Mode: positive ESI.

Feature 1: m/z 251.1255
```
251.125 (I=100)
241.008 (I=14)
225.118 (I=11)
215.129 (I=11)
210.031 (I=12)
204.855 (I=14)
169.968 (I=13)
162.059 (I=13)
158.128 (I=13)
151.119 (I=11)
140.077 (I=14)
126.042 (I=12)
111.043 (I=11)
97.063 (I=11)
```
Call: Ion formula probably C12H20NaO4+. A better scan would help confirm this. Observed at 2.1 min.

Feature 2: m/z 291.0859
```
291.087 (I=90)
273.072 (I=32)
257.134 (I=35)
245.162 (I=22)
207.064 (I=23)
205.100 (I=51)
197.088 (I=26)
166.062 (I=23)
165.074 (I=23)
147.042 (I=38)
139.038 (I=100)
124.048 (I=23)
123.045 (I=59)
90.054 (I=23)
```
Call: Ion formula probably C15H15O6+. Some main peaks are unassigned, so the spectrum may be mixed. Observed at 2.0 min.

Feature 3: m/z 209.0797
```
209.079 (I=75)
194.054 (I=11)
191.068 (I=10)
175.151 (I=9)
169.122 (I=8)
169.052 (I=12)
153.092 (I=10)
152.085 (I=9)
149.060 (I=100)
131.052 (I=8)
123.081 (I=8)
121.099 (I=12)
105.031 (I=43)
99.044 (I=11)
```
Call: Ion formula probably C9H14NaO4+. A better scan would help confirm this. Confidence 0.77. Observed at 2.2 min.
Peaks:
- 209.079: C9H14NaO4+ precursor
- 191.068: C9H12NaO3+
- 149.060: C9H9O2+
- 123.081: C8H11O+
- 105.031: C5H6NaO+
- 99.044: C5H7O2+

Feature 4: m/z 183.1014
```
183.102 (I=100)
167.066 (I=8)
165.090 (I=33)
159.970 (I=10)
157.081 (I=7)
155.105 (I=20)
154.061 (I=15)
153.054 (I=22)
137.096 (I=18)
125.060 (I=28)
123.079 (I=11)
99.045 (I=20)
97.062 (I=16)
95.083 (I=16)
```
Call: Precursor loses H2O to 165.090, CO to 155.105, CH2O2 to 137.096, C2H4O2 to 123.079. Formula: undetermined. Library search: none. Observed at 2.1 min.

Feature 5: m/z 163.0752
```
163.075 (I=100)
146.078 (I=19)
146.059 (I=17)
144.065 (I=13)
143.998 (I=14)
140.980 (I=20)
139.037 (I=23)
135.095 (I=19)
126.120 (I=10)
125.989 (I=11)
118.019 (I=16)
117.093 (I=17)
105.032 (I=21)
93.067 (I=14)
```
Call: Ion formula C10H11O2+; adduct and structure open. A better scan would help confirm this. Some main peaks are unassigned, so the spectrum may be mixed. Observed at 2.1 min.

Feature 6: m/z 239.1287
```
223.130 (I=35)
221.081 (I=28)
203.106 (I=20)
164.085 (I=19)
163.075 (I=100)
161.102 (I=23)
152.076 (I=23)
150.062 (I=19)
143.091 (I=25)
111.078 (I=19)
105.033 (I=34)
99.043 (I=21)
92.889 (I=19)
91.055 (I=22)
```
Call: Precursor loses 2 H2O to 203.106. Small ions: 91.055 C7H7+. Commonly read as 91.055 (benzyl or tropylium), though other structures fit. Formula: undetermined. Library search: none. Observed at 2.2 min.

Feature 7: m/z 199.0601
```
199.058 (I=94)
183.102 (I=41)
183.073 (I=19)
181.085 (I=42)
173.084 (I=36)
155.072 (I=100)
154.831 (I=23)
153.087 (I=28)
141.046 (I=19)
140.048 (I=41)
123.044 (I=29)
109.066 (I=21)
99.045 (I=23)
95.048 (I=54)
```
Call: Small ions: 109.066 C7H9O+. Formula: undetermined. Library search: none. Observed at 1.8 min.

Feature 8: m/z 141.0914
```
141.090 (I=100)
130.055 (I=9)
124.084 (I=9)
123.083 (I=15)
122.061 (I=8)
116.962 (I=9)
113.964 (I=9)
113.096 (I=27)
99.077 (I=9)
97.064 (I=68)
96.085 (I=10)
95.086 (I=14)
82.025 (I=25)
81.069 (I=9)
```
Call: Ion formula C8H13O2+; adduct and structure open. Observed at 1.7 min.

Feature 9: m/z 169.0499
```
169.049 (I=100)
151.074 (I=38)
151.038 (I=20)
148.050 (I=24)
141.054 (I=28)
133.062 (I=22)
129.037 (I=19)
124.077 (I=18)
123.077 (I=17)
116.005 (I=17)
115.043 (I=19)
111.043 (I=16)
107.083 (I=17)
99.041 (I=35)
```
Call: Ion formula probably C8H9O4+. Some main peaks are unassigned, so the spectrum may be mixed. Observed at 1.8 min.

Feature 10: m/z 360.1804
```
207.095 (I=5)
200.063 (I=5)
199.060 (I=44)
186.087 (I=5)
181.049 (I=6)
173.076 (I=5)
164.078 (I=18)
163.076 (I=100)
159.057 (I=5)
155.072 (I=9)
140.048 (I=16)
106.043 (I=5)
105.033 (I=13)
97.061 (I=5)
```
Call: Ion formula C20H26NO5+; adduct and structure open. A better scan would help confirm this. Confidence 0.91. Observed at 1.8 min.
Peaks:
- 199.060: C9H11O5+
- 181.049: C9H9O4+
- 163.076: C10H11O2+
- 140.048: C7H8O3+•
- 105.033: C7H5O+

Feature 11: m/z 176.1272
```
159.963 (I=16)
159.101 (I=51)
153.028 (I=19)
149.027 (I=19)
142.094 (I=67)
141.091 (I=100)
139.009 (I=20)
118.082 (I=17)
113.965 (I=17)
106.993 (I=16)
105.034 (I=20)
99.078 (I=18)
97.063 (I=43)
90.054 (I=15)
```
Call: Ion formula C8H18NO3+; adduct and structure open. A better scan would help confirm this. Some main peaks are unassigned, so the spectrum may be mixed. Observed at 1.7 min.

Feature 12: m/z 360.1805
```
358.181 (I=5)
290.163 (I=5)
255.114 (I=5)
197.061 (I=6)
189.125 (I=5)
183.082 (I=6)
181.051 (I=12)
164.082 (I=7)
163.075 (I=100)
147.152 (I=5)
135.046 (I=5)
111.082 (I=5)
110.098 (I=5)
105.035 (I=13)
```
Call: Ion formula probably C20H26NO5+. Confidence 0.59. Observed at 2.1 min.
Peaks:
- 197.061: C13H9O2+
- 181.051: C9H9O4+
- 163.075: C10H11O2+

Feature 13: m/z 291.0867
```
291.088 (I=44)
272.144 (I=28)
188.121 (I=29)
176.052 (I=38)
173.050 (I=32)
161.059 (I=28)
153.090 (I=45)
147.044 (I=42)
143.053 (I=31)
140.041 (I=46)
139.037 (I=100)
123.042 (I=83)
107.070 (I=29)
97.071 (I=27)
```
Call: Likely formula C15H14O6 ([M+H]+, ion C15H15O6+). Some main peaks are unassigned, so the spectrum may be mixed. Observed at 1.9 min.

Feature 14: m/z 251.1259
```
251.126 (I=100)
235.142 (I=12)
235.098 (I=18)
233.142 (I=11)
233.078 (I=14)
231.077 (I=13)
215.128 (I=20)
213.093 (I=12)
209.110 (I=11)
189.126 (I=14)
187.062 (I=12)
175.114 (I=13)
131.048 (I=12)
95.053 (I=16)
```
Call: Ion formula probably C12H20NaO4+. Observed at 2.2 min.

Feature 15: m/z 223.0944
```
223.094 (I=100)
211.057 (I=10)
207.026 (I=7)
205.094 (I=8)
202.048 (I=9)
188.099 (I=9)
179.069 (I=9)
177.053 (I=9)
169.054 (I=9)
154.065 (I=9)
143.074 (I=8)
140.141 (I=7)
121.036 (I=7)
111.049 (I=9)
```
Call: Ion formula probably C10H16NaO4+. Observed at 2.0 min.

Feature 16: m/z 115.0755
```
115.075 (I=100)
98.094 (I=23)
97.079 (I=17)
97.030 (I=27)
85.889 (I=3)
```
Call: Likely formula C6H10O2 ([M+H]+, ion C6H11O2+). Observed at 1.8 min.

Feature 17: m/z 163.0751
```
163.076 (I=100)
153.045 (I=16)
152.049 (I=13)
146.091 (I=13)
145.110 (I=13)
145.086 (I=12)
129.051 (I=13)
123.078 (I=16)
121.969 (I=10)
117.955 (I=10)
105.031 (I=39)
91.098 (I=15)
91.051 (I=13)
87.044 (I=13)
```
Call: Ion formula probably C10H11O2+. A better scan would help confirm this. Some main peaks are unassigned, so the spectrum may be mixed. Observed at 2.2 min.

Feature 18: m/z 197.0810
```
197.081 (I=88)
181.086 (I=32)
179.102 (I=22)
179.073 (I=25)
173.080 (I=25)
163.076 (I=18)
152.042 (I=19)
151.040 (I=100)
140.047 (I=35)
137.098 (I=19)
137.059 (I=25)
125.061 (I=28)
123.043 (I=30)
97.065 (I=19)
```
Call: Likely formula C10H12O4 ([M+H]+, ion C10H13O4+). Observed at 2.2 min.

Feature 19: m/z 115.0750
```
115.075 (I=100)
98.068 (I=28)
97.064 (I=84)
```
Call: Ion formula C6H11O2+; adduct and structure open. A better scan would help confirm this. Observed at 1.9 min.

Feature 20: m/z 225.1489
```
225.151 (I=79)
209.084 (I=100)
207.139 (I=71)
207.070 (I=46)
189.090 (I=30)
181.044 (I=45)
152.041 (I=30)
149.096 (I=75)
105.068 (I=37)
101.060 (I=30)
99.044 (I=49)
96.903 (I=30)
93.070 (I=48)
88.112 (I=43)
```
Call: Precursor loses H2O to 207.139. Small ions: 93.070 C7H9+, 88.112 C5H14N+. Formula: undetermined. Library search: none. Observed at 2.3 min.

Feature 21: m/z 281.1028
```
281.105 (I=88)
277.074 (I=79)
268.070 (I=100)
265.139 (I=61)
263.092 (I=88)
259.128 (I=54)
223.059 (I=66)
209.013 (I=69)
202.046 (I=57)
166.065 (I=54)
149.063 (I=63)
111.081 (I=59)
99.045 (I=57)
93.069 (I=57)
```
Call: Ion formula probably C14H17O6+. A better scan would help confirm this. Some main peaks are unassigned, so the spectrum may be mixed. Observed at 2.3 min.

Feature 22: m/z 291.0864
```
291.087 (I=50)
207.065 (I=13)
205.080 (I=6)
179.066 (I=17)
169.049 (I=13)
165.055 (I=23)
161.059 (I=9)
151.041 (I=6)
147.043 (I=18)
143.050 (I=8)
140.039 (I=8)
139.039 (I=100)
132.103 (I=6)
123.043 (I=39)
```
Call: [M+H]+ of C15H14O6, probably epicatechin, Oc1cc(O)c2c(c1)OC(c1ccc(O)c(O)c1)C(O)C2. Class: Flavonoids. Confidence 0.79. Observed at 2.1 min.
Ranked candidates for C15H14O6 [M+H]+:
- 79% epicatechin, Oc1cc(O)c2c(c1)OC(c1ccc(O)c(O)c1)C(O)C2
- 21% other
Peaks:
- 291.087: C15H15O6+ precursor
- 207.065: C11H11O4+
- 169.049: C8H9O4+
- 165.055: C9H9O3+
- 161.059: C10H9O2+
- 143.050: C10H7O+
- 139.039: C7H7O3+
- 123.043: C7H7O2+

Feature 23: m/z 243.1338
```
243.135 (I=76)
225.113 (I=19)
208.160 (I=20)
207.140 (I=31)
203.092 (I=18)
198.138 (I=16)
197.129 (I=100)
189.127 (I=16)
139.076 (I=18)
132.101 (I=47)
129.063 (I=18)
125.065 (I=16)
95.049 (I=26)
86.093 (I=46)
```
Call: Ion formula probably C11H19N2O4+. Some main peaks are unassigned, so the spectrum may be mixed. Observed at 2.3 min.

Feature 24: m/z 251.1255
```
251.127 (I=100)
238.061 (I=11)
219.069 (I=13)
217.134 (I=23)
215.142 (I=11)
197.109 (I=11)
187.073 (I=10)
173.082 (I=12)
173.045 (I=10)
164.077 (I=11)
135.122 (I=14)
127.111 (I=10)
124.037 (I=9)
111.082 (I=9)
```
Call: Ion formula probably C12H20NaO4+. A better scan would help confirm this. Observed at 2.2 min.

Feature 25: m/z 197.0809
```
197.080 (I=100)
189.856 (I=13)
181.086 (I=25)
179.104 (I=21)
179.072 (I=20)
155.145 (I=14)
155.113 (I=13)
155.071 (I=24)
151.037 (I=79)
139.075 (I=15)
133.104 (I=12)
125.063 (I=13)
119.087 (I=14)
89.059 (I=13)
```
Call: Ion formula C10H13O4+; adduct and structure open. Observed at 2.2 min.

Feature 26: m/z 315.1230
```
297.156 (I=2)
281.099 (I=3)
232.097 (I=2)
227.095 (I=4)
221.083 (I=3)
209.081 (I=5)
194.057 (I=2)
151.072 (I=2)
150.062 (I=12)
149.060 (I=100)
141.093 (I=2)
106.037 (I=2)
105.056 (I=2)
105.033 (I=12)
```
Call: Likely formula C18H18O5 ([M+H]+, ion C18H19O5+). A better scan would help confirm this. Confidence 0.76. Observed at 2.1 min.
Ranked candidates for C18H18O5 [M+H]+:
- 14% Diethylene glycol dibenzoate, O=C(OCCOCCOC(=O)c1ccccc1)c1ccccc1
- 86% other
Peaks:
- 209.081: C11H13O4+
- 149.060: C9H9O2+
- 105.033: C7H5O+

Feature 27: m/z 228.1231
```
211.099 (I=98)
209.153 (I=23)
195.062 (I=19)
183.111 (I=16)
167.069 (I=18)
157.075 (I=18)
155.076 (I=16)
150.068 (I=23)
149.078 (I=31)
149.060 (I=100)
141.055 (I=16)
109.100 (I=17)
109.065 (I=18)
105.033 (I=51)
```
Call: Ion formula probably C11H18NO4+. Observed at 1.9 min.

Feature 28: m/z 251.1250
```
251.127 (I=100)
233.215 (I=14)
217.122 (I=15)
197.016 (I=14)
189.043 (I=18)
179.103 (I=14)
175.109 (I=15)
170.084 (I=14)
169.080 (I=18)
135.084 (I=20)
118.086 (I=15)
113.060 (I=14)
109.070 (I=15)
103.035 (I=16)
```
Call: Ion formula probably C12H20NaO4+. A better scan would help confirm this. Some main peaks are unassigned, so the spectrum may be mixed. Observed at 1.9 min.

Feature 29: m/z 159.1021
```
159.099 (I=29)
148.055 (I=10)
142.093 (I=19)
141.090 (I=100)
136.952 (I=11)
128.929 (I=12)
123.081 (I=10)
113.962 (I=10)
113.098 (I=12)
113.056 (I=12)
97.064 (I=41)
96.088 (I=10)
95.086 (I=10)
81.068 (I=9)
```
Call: Likely formula C8H14O3 ([M+H]+, ion C8H15O3+). A better scan would help confirm this. Confidence 0.92. Observed at 1.7 min.
Peaks:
- 141.090: C8H13O2+
- 123.081: C8H11O+
- 97.064: C6H9O+
- 95.086: C7H11+

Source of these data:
Organism or sample type: Homo sapiens
Instrument: maXis
Preparation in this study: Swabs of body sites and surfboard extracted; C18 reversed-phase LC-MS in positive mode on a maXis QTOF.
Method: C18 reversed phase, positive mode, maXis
Material: skin swab: Ear
Study: Surferbiome Ireland
